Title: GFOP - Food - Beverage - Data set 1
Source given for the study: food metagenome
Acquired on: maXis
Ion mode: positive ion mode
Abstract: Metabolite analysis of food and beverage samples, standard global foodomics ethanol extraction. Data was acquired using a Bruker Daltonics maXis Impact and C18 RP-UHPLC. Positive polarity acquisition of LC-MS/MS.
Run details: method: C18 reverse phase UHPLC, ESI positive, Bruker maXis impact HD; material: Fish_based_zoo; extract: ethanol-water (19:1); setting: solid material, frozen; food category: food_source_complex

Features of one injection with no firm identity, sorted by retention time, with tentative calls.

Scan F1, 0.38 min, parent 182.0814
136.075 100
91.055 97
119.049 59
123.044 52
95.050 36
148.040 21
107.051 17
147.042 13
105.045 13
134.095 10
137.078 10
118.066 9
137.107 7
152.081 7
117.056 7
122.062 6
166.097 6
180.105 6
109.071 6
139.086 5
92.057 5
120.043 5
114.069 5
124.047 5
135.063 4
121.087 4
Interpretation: Likely Tyrosine, NC(Cc1ccc(O)cc1)C(=O)O (C9H11NO3, [M+H]+). Estimated probability 0.88.
Ranked candidates for C9H11NO3 [M+H]+: Tyrosine, NC(Cc1ccc(O)cc1)C(=O)O (0.88); not listed (0.12)
Fragment ions: 91.055: C7H7+ benzyl/tropylium; 95.050: C6H7O+ (piece *c1ccc(O)cc1); 117.056: C5H9O3+ (C4H3N lost); 118.066: C8H8N+ (CH2O2 + H2O lost); 119.049: C8H7O+ (CH5NO2 lost); 123.044: C7H7O2+ (C2H5NO lost); 136.075: C8H10NO+ tyrosine immonium; 148.040: C8H6NO2+ (CH6O lost)

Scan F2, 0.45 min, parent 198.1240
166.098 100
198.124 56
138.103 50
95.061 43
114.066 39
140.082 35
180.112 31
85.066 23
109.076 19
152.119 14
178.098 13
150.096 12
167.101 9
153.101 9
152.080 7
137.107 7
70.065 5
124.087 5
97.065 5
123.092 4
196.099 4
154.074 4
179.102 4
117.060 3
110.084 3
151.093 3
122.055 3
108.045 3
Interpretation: Likely formula C9H15N3O2 ([M+H]+, ion C9H16N3O2+). Estimated probability 0.80.
Fragment ions: 70.065: C4H8N+ (C5H8N2O2 lost); 85.066: C5H9O+ (C4H7N3O lost); 95.061: C5H7N2+ (C4H9NO2 lost); 109.076: C6H9N2+ (C3H7NO2 lost); 114.066: C4H8N3O+ (C5H8O lost); 123.092: C7H11N2+ (C2H5NO2 lost); 124.087: C6H10N3+ (C3H6O2 lost); 137.107: C8H13N2+ (CH3NO2 lost); 138.103: C7H12N3+ (C2H4O2 lost); 140.082: C6H10N3O+ (C3H6O lost); 152.119: C8H14N3+ (CH2O2 lost); 166.098: C8H12N3O+ (CH4O lost); 180.112: C9H14N3O+ (H2O lost); 198.124: C9H16N3O2+ precursor

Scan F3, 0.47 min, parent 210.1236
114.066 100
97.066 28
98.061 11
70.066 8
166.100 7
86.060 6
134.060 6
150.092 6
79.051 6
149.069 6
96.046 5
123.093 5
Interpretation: Likely formula C10H15N3O2 ([M+H]+, ion C10H16N3O2+). Estimated probability 0.71.
Fragment ions: 86.060: C4H8NO+ (C6H8N2O lost); 97.066: C6H9O+ (C4H7N3O lost); 98.061: C5H8NO+ (C5H8N2O lost); 114.066: C4H8N3O+ (C6H8O lost); 123.093: C7H11N2+ (C3H5NO2 lost); 134.060: C8H8NO+ (C2H8N2O lost); 150.092: C9H12NO+ (CH4N2O lost)

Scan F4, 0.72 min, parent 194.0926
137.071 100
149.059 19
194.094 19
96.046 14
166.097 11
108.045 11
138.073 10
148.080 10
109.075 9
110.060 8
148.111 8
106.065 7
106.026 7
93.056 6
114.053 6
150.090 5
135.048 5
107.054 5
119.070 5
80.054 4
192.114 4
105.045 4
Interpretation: Likely formula C9H11N3O2 ([M+H]+, ion C9H12N3O2+). Estimated probability 0.74.
Fragment ions: 105.045: C6H5N2+ (C3H7NO2 lost); 106.065: C7H8N+ (C2H4N2O2 lost); 108.045: C6H6NO+ (C3H6N2O lost); 109.075: C6H9N2+ (C3H3NO2 lost); 110.060: C6H8NO+ (C3H4N2O lost); 137.071: C7H9N2O+ (C2H3NO lost); 166.097: C8H12N3O+ (CO lost); 194.094: C9H12N3O2+ precursor

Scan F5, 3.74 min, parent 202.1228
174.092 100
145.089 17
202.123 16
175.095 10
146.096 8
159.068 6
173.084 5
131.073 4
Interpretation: [M+H]+ of C13H15NO; a weak lead is 6-ethoxy-2,4-dimethylquinoline, CCOc1ccc2nc(C)cc(C)c2c1 or something close to it. Class: Quinolines and derivatives. Estimated probability 0.50.
Ranked candidates for C13H15NO [M+H]+: 6-ethoxy-2,4-dimethylquinoline, CCOc1ccc2nc(C)cc(C)c2c1 (0.46); not listed (0.54)
Fragment ions: 145.089: C10H11N+•; 146.096: C10H12N+ (C3H4O lost); 174.092: C11H12NO+ (C2H4 lost); 202.123: C13H16NO+ precursor

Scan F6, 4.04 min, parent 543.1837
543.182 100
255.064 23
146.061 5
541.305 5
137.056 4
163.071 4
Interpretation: Tentative composition C26H32NaO11+. Another ion of the same compound would help confirm this.

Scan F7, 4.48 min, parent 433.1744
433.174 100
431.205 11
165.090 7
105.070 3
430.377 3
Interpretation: Ion formula C23H26N2NaO5+; adduct and structure open. Another ion of the same compound would help confirm this.

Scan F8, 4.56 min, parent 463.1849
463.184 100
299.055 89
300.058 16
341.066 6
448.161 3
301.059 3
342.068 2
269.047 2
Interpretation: Likely Diferuloyl putrescine, COc1cc(C=CC(=O)NCCCCNC(=O)C=Cc2ccc(O)c(OC)c2)ccc1O (C24H28N2O6, [M+Na]+). Class: Cinnamic acids and derivatives. Another ion of the same compound would help confirm this. Estimated probability 0.89.
Fragment ions: 299.055: C16H11O6+ (C8H17N2Na lost); 463.184: C24H28N2NaO6+ precursor

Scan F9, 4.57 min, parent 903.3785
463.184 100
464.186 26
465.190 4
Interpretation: Likely Diferuloyl putrescine, COc1cc(C=CC(=O)NCCCCNC(=O)C=Cc2ccc(O)c(OC)c2)ccc1O (C24H28N2O6, [2M+Na]+). Class: Cinnamic acids and derivatives. Another ion of the same compound would help confirm this. Estimated probability 0.88.

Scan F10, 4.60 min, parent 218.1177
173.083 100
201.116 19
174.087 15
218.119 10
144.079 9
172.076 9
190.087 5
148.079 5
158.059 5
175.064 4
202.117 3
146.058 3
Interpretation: Likely formula C13H15NO2 ([M+H]+, ion C13H16NO2+). Class: Quinolines and derivatives. Estimated probability 0.84.
Fragment ions: 158.059: C10H8NO+ (C3H8O lost); 172.076: C11H10NO+ (C2H6O lost); 173.083: C11H11NO+•; 190.087: C11H12NO2+ (C2H4 lost); 201.116: C13H15NO+•; 218.119: C13H16NO2+ precursor

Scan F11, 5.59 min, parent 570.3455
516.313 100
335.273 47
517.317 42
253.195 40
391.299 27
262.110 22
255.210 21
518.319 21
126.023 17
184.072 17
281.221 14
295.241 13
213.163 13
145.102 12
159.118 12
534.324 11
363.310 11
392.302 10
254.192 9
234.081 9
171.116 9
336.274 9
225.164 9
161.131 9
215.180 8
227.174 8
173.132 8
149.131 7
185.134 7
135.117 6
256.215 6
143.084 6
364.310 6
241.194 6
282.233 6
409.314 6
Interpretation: Likely formula C30H51NO7S ([M+H]+, ion C30H52NO7S+). Estimated probability 0.74.
Fragment ions: 135.117: C10H15+; 145.102: C11H13+; 159.118: C12H15+; 171.116: C13H15+; 213.163: C16H21+; 215.180: C16H23+; 225.164: C17H21+; 253.195: C19H25+; 255.210: C19H27+; 262.110: C11H20NO4S+; 363.310: C20H43O5+; 391.299: C28H39O+ (C2H13NO6S lost); 409.314: C25H45O2S+ (C5H7NO5 lost); 516.313: C30H46NO4S+ (3 H2O lost); 534.324: C30H48NO5S+ (2 H2O lost)

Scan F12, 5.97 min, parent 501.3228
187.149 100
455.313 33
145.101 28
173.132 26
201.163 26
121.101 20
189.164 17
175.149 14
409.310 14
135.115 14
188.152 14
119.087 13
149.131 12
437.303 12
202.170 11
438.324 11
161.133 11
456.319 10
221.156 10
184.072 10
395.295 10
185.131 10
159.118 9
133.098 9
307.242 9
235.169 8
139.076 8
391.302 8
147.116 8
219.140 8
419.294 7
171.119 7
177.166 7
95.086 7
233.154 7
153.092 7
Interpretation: Likely formula C30H44O6 ([M+H]+, ion C30H45O6+). Estimated probability 0.75.
Fragment ions: 95.086: C7H11+; 119.087: C9H11+; 121.101: C9H13+; 139.076: C8H11O2+; 145.101: C11H13+; 147.116: C11H15+; 153.092: C9H13O2+; 161.133: C12H17+; 173.132: C13H17+; 175.149: C13H19+; 187.149: C14H19+; 189.164: C14H21+; 201.163: C15H21+; 233.154: C15H21O2+; 235.169: C15H23O2+; 307.242: C23H31+ (C7H14O6 lost); 395.295: C27H39O2+ (C3H6O4 lost); 409.310: C28H41O2+ (C2H4O4 lost); 419.294: C29H39O2+ (CH6O4 lost)

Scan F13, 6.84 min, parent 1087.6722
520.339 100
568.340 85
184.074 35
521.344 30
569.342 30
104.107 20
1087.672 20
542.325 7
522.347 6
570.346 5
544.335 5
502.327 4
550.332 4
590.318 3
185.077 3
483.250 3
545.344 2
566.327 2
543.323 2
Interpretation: Ion formula C56H101N2O14P2+; adduct and structure open. A better scan would help confirm this. Much of the strong signal is not assigned to this ion.

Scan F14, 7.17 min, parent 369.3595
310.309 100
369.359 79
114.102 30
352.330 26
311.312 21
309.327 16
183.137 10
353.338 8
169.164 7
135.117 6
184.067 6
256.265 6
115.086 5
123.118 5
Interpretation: Likely formula C21H44N4O ([M+H]+, ion C21H45N4O+). Estimated probability 0.96.
Ranked candidates for C21H44N4O [M+H]+: N-[4-(diaminomethylideneamino)butyl]hexadecanamide, CCCCCCCCCCCCCCCC(=O)NCCCCN=C(N)N (0.30); N-[1-(diaminomethylideneamino)butyl]hexadecanamide, CCCCCCCCCCCCCCCC(=O)NC(CCC)N=C(N)N (0.04); not listed (0.66)
Fragment ions: 114.102: C5H12N3+; 115.086: C5H11N2O+; 123.118: C9H15+; 135.117: C10H15+; 256.265: C16H34NO+ (C5H11N3 lost); 309.327: C20H41N2+ (CH4N2O lost); 369.359: C21H45N4O+ precursor

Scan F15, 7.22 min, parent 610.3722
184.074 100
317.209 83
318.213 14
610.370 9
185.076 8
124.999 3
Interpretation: A weak lead: PC 21:1;O2, C29H56NO10P, [M+H]+. Estimated probability 0.86.
Fragment ions: 184.074: C5H15NO4P+; 610.370: C29H57NO10P+ precursor

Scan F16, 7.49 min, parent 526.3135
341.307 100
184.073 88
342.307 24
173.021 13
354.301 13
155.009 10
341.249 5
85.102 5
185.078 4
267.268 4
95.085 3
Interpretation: Ion formula C24H49NO9P+; adduct and structure open.
